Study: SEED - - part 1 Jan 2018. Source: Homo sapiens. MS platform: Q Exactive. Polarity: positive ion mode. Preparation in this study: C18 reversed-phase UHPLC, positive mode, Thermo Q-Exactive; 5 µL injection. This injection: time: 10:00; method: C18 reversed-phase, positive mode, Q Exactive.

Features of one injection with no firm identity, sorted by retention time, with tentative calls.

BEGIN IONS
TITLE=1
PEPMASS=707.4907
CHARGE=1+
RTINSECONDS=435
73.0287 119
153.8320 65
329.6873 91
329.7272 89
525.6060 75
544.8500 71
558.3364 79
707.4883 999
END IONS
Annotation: Ion formula C35H72NaO12+; adduct and structure open. This ion alone may not settle the call.

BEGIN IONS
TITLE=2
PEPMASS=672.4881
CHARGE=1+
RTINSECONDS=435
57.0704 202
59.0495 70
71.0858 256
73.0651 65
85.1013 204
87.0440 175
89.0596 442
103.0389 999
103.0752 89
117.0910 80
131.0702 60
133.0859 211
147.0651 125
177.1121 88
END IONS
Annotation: Tentatively CCCCCCCCCCCCCOCCOCCOCCOCCOCCOCCOCCOCCOCCOCC(=O)O or a related isomer (C33H66O12, [M+NH4]+).
Possible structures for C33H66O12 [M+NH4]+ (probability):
- CCCCCCCCCCCCCOCCOCCOCCOCCOCCOCCOCCOCCOCCOCC(=O)O: 53%
- none of these: 47%
Peak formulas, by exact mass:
- m/z 177.1121 C8H17O4+
- m/z 147.0651 C6H11O4+
- m/z 133.0859 C6H13O3+
- m/z 131.0702 C6H11O3+
- m/z 117.0910 C6H13O2+
- m/z 103.0752 C5H11O2+
- m/z 103.0389 C4H7O3+
- m/z 89.0596 C4H9O2+
- m/z 87.0440 C4H7O2+
- m/z 85.1013 C6H13+
- m/z 73.0651 C4H9O+
- m/z 71.0858 C5H11+
- m/z 59.0495 C3H7O+
- m/z 57.0704 C4H9+

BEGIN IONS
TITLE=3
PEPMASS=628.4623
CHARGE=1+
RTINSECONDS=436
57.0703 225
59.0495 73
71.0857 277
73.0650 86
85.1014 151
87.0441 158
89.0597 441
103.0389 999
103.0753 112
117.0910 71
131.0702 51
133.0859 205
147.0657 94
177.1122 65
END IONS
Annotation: Tentatively CCCCCCCCCCCCCOCCOCCOCCOCCOCCOCCOCCOCCOCC(=O)O or a related isomer (C31H62O11, [M+NH4]+).
Possible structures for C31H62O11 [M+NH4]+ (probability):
- CCCCCCCCCCCCCOCCOCCOCCOCCOCCOCCOCCOCCOCC(=O)O: 58%
- none of these: 42%
Peak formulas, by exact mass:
- m/z 177.1122 C8H17O4+
- m/z 147.0657 C6H11O4+
- m/z 133.0859 C6H13O3+
- m/z 131.0702 C6H11O3+
- m/z 117.0910 C6H13O2+
- m/z 103.0753 C5H11O2+
- m/z 103.0389 C4H7O3+
- m/z 89.0597 C4H9O2+
- m/z 87.0441 C4H7O2+
- m/z 85.1014 C6H13+
- m/z 73.0650 C4H9O+
- m/z 71.0857 C5H11+
- m/z 59.0495 C3H7O+
- m/z 57.0703 C4H9+

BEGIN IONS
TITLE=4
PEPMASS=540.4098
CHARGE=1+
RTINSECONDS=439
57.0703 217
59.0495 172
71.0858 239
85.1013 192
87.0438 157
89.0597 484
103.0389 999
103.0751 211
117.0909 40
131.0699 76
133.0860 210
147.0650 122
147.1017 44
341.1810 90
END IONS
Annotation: Tentatively CCCCCCCCCCCCCOCCOCCOCCOCCOCCOCCOCC(=O)O or a related isomer (C27H54O9, [M+NH4]+).
Possible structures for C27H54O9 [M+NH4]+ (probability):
- CCCCCCCCCCCCCOCCOCCOCCOCCOCCOCCOCC(=O)O: 67%
- none of these: 33%
Peak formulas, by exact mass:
- m/z 341.1810 C14H29O9+
- m/z 147.1017 C7H15O3+
- m/z 147.0650 C6H11O4+
- m/z 133.0860 C6H13O3+
- m/z 131.0699 C6H11O3+
- m/z 103.0751 C5H11O2+
- m/z 103.0389 C4H7O3+
- m/z 89.0597 C4H9O2+
- m/z 87.0438 C4H7O2+
- m/z 85.1013 C6H13+
- m/z 71.0858 C5H11+
- m/z 59.0495 C3H7O+
- m/z 57.0703 C4H9+

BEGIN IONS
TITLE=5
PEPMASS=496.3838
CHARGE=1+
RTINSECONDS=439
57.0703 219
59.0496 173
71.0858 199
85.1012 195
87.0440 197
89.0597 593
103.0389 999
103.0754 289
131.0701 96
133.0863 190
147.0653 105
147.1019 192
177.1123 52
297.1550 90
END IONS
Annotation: Tentatively CCCCCCCCCCCCCOCCOCCOCCOCCOCCOCC(=O)O or a related isomer (C25H50O8, [M+NH4]+).
Possible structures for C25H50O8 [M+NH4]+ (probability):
- CCCCCCCCCCCCCOCCOCCOCCOCCOCCOCC(=O)O: 59%
- none of these: 41%
Peak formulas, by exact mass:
- m/z 297.1550 C12H25O8+
- m/z 177.1123 C8H17O4+
- m/z 147.1019 C7H15O3+
- m/z 147.0653 C6H11O4+
- m/z 133.0863 C6H13O3+
- m/z 131.0701 C6H11O3+
- m/z 103.0754 C5H11O2+
- m/z 103.0389 C4H7O3+
- m/z 89.0597 C4H9O2+
- m/z 87.0440 C4H7O2+
- m/z 85.1012 C6H13+
- m/z 71.0858 C5H11+
- m/z 59.0496 C3H7O+
- m/z 57.0703 C4H9+

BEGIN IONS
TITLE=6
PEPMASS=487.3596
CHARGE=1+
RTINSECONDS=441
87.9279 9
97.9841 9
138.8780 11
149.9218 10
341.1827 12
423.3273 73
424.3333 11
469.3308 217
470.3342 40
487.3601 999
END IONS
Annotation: Ion formula C25H52NaO7+; adduct and structure open. This ion alone may not settle the call.

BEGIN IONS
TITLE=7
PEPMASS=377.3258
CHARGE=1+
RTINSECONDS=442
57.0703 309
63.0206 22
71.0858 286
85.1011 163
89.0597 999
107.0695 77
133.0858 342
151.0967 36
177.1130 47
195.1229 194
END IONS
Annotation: Tentatively 2-[2-[2-(2-tridecoxyethoxy)ethoxy]ethoxy]ethanol, CCCCCCCCCCCCCOCCOCCOCCOCCO or a related isomer (C21H44O5, [M+H]+).
Possible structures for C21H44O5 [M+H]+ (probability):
- 2-[2-[2-(2-tridecoxyethoxy)ethoxy]ethoxy]ethanol, CCCCCCCCCCCCCOCCOCCOCCOCCO: 58%
- none of these: 42%
Peak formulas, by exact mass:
- m/z 195.1229 C8H19O5+
- m/z 107.0695 C4H11O3+
- m/z 85.1011 C6H13+
- m/z 71.0858 C5H11+
- m/z 57.0703 C4H9+

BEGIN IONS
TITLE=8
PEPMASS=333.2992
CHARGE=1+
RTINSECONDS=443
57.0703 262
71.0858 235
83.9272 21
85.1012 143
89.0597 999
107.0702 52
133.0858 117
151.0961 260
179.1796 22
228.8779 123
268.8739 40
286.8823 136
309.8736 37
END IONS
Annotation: Tentatively 2-[2-(2-tridecoxyethoxy)ethoxy]ethanol, CCCCCCCCCCCCCOCCOCCOCCO or a related isomer (C19H40O4, [M+H]+).
Possible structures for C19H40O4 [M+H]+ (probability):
- 2-[2-(2-tridecoxyethoxy)ethoxy]ethanol, CCCCCCCCCCCCCOCCOCCOCCO: 63%
- 2-[2-[2-(11-methyldodecoxy)ethoxy]ethoxy]ethanol, CC(C)CCCCCCCCCCOCCOCCOCCO: 4%
- none of these: 33%
Peak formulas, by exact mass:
- m/z 151.0961 C6H15O4+
- m/z 107.0702 C4H11O3+
- m/z 85.1012 C6H13+
- m/z 71.0858 C5H11+
- m/z 57.0703 C4H9+

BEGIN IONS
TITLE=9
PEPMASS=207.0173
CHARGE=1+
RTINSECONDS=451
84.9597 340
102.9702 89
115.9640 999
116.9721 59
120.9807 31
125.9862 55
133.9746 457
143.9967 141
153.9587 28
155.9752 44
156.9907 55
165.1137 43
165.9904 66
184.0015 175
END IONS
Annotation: Likely inorganic or metal-containing ion.

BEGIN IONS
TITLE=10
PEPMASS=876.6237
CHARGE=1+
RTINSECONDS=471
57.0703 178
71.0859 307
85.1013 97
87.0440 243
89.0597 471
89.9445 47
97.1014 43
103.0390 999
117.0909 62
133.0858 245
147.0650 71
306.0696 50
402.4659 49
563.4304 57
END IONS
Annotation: Ion C43H90NO16+, likely [M+NH4]+ of C43H86O16; structure open.
Possible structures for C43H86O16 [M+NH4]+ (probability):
- CCCCCCCCCCCCCCCOCCOCCOCCOCCOCCOCCOCCOCCOCCOCCOCCOCCOCCOCC(=O)O (in silico): 9%
- CCCCCCCCCCCCCCCOC(=O)COCCOCCOCCOCCOCCOCCOCCOCCOCCOCCOCCOCCOCCO (in silico): 3%
- none of these: 88%
Peak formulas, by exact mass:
- m/z 147.0650 C6H11O4+
- m/z 133.0858 C6H13O3+
- m/z 117.0909 C6H13O2+
- m/z 103.0390 C4H7O3+
- m/z 97.1014 C7H13+
- m/z 89.0597 C4H9O2+
- m/z 87.0440 C4H7O2+
- m/z 85.1013 C6H13+
- m/z 71.0859 C5H11+
- m/z 57.0703 C4H9+

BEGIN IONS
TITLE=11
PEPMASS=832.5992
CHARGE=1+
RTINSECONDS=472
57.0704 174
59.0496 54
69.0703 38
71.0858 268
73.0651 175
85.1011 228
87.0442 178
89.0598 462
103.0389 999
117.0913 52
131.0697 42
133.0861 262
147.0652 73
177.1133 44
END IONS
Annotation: Tentatively CCCCCCCCCCCCCCCOCCOCCOCCOCCOCCOCCOCCOCCOCCOCCOCCOCCOCC(=O)O or a related isomer (C41H82O15, [M+NH4]+).
Possible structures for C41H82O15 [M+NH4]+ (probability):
- CCCCCCCCCCCCCCCOCCOCCOCCOCCOCCOCCOCCOCCOCCOCCOCCOCCOCC(=O)O: 64%
- none of these: 36%
Peak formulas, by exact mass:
- m/z 147.0652 C6H11O4+
- m/z 133.0861 C6H13O3+
- m/z 131.0697 C6H11O3+
- m/z 117.0913 C6H13O2+
- m/z 103.0389 C4H7O3+
- m/z 89.0598 C4H9O2+
- m/z 87.0442 C4H7O2+
- m/z 85.1011 C6H13+
- m/z 73.0651 C4H9O+
- m/z 71.0858 C5H11+
- m/z 59.0496 C3H7O+
- m/z 57.0704 C4H9+

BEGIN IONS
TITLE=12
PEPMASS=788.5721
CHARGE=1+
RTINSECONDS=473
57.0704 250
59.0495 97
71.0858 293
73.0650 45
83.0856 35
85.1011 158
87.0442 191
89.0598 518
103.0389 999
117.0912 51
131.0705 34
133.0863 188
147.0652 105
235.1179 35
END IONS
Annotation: Tentatively CCCCCCCCCCCCCCCOCCOCCOCCOCCOCCOCCOCCOCCOCCOCCOCCOCC(=O)O or a related isomer (C39H78O14, [M+NH4]+). Likely class: Carboxylic acids and derivatives.
Possible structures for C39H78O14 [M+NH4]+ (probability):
- CCCCCCCCCCCCCCCOCCOCCOCCOCCOCCOCCOCCOCCOCCOCCOCCOCC(=O)O: 53%
- none of these: 47%
Peak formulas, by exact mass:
- m/z 147.0652 C6H11O4+
- m/z 133.0863 C6H13O3+
- m/z 117.0912 C6H13O2+
- m/z 103.0389 C4H7O3+
- m/z 89.0598 C4H9O2+
- m/z 87.0442 C4H7O2+
- m/z 85.1011 C6H13+
- m/z 73.0650 C4H9O+
- m/z 71.0858 C5H11+
- m/z 59.0495 C3H7O+
- m/z 57.0704 C4H9+

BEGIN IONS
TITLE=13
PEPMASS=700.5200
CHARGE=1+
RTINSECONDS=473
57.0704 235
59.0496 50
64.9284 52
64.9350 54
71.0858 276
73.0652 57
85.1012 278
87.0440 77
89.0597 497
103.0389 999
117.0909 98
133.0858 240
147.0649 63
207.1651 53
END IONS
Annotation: Tentatively CCCCCCCCCCCCCCCOCCOCCOCCOCCOCCOCCOCCOCCOCCOCC(=O)O or a related isomer (C35H70O12, [M+NH4]+).
Possible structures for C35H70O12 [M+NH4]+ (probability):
- CCCCCCCCCCCCCCCOCCOCCOCCOCCOCCOCCOCCOCCOCCOCC(=O)O: 64%
- none of these: 36%
Peak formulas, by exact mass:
- m/z 147.0649 C6H11O4+
- m/z 133.0858 C6H13O3+
- m/z 117.0909 C6H13O2+
- m/z 103.0389 C4H7O3+
- m/z 89.0597 C4H9O2+
- m/z 87.0440 C4H7O2+
- m/z 85.1012 C6H13+
- m/z 73.0652 C4H9O+
- m/z 71.0858 C5H11+
- m/z 59.0496 C3H7O+
- m/z 57.0704 C4H9+

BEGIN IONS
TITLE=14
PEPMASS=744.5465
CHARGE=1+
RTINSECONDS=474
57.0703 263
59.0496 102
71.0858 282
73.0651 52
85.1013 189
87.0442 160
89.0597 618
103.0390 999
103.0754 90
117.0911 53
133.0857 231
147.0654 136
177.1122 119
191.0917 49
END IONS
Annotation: Tentatively CCCCCCCCCCCCCCCOCCOCCOCCOCCOCCOCCOCCOCCOCCOCCOCC(=O)O or a related isomer (C37H74O13, [M+NH4]+).
Possible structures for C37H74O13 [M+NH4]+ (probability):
- CCCCCCCCCCCCCCCOCCOCCOCCOCCOCCOCCOCCOCCOCCOCCOCC(=O)O: 58%
- none of these: 42%
Peak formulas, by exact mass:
- m/z 191.0917 C8H15O5+
- m/z 177.1122 C8H17O4+
- m/z 147.0654 C6H11O4+
- m/z 133.0857 C6H13O3+
- m/z 117.0911 C6H13O2+
- m/z 103.0754 C5H11O2+
- m/z 103.0390 C4H7O3+
- m/z 89.0597 C4H9O2+
- m/z 87.0442 C4H7O2+
- m/z 85.1013 C6H13+
- m/z 73.0651 C4H9O+
- m/z 71.0858 C5H11+
- m/z 59.0496 C3H7O+
- m/z 57.0703 C4H9+

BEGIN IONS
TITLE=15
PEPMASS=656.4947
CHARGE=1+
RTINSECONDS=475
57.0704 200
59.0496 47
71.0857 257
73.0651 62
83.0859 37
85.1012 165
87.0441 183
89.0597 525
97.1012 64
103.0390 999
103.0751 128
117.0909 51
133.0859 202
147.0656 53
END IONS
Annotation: Tentatively CCCCCCCCCCCCCCCOCCOCCOCCOCCOCCOCCOCCOCCOCC(=O)O or a related isomer (C33H66O11, [M+NH4]+). Likely class: Carboxylic acids and derivatives.
Possible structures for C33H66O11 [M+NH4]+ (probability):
- CCCCCCCCCCCCCCCOCCOCCOCCOCCOCCOCCOCCOCCOCC(=O)O: 61%
- none of these: 39%
Peak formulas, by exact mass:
- m/z 147.0656 C6H11O4+
- m/z 133.0859 C6H13O3+
- m/z 117.0909 C6H13O2+
- m/z 103.0751 C5H11O2+
- m/z 103.0390 C4H7O3+
- m/z 97.1012 C7H13+
- m/z 89.0597 C4H9O2+
- m/z 87.0441 C4H7O2+
- m/z 85.1012 C6H13+
- m/z 73.0651 C4H9O+
- m/z 71.0857 C5H11+
- m/z 59.0496 C3H7O+
- m/z 57.0704 C4H9+
